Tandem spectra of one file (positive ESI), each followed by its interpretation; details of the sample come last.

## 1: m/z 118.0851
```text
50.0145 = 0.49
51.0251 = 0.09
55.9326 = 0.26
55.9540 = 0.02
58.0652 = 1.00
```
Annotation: Tentative composition C5H12NO2+. tR 0.2 min.
Peak formulas, by exact mass: 58.0652 = C3H8N+ loss of C2H4O2

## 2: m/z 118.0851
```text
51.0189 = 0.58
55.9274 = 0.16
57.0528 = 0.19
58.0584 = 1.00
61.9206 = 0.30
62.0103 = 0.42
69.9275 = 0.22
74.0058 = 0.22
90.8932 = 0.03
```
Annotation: Tentative composition C5H12NO2+. Some main peaks are unassigned, so the spectrum may be mixed. tR 0.4 min.

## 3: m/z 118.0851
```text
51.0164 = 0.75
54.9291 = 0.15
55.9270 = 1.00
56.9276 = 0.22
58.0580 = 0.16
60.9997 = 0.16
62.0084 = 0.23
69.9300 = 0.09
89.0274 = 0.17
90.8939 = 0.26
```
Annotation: Tentative composition C5H12NO2+. A better scan would help confirm this. Some main peaks are unassigned, so the spectrum may be mixed. tR 0.4 min.

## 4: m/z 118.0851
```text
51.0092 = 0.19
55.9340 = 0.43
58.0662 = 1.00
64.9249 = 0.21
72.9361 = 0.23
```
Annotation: Tentative composition C5H12NO2+. tR 0.1 min.

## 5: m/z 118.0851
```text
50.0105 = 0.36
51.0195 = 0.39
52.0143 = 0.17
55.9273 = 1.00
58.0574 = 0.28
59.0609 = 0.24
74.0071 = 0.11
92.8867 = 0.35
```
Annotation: Tentative composition C5H12NO2+. A better scan would help confirm this. Some main peaks are unassigned, so the spectrum may be mixed. tR 0.4 min.

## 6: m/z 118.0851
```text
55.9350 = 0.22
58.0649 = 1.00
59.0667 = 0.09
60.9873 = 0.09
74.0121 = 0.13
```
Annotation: Tentative composition C5H12NO2+. Likely class: Carboxylic acids and derivatives. tR 0.2 min.
Peak formulas, by exact mass: 58.0649 = C3H8N+ loss of C2H4O2

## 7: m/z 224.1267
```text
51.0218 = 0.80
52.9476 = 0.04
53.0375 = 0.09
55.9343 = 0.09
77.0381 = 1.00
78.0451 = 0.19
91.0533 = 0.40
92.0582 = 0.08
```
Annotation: The ion is C12H18NO3+. A better scan would help confirm this. tR 0.1 min.
Peak formulas, by exact mass: 51.0218 = C4H3+ loss of C8H15NO3; 53.0375 = C4H5+ loss of C8H13NO3; 77.0381 = C6H5+ loss of C6H13NO3; 91.0533 = C7H7+ loss of C5H11NO3

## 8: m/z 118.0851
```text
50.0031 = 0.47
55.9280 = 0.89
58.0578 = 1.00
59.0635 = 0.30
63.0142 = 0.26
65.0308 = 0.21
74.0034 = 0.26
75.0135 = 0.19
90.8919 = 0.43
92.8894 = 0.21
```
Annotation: Tentative composition C5H12NO2+. A better scan would help confirm this. Some main peaks are unassigned, so the spectrum may be mixed. tR 0.4 min.

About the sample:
Sample origin: Antarctic bacteria
Mass spectrometer: Agilent QTOF
Sample: treatment: sodium nitroprusside (SNP); medium: CGA
Study: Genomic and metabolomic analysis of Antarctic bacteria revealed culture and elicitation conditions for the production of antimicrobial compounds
